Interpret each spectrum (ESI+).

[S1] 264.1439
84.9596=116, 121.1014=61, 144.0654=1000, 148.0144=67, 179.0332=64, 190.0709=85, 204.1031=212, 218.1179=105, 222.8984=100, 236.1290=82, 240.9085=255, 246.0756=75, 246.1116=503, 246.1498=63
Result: Likely inorganic or metal-containing ion. This scan alone may not settle the call. Observed at 0.8 min.

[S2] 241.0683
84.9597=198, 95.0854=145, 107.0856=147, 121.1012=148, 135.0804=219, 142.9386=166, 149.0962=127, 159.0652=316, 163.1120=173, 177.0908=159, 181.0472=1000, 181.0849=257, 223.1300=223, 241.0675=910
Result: Small ions: 159.0652 C7H11O4+. Observed at 0.8 min.

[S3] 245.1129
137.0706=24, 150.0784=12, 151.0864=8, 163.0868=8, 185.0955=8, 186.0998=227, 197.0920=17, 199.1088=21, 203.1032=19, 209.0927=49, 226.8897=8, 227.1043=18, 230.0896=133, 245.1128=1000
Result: Small ions: 137.0706 C7H9N2O+. Observed at 0.8 min.

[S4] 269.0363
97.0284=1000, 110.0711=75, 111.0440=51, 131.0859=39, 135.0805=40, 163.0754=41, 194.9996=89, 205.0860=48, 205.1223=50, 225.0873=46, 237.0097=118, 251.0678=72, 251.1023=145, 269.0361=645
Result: No confident match or formula. Observed at 0.9 min.

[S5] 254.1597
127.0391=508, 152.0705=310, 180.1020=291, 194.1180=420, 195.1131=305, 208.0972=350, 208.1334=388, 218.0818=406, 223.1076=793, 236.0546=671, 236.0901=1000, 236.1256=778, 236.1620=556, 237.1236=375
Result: Unassigned. Observed at 0.9 min.

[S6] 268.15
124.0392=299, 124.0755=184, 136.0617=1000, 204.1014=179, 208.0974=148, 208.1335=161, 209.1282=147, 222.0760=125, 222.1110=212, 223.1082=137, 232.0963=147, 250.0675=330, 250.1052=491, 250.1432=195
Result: Small ions: 136.0617 C5H6N5+. Possible markers: 136.0617 (protonated adenine). Observed at 0.9 min.

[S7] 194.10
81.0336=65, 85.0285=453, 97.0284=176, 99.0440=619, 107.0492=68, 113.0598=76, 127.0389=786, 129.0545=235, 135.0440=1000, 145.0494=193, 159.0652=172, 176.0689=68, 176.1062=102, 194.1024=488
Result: No annotation. Observed at 0.9 min.

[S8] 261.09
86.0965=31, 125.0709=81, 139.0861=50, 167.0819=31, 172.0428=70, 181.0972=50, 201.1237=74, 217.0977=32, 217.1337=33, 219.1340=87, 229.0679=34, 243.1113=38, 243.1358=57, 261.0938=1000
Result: Small ions: 167.0819 C8H11N2O2+, 125.0709 C6H9N2O+, 86.0965 C5H12N+. Possible markers: 86.0965 (leucine or isoleucine immonium). Observed at 0.9 min.
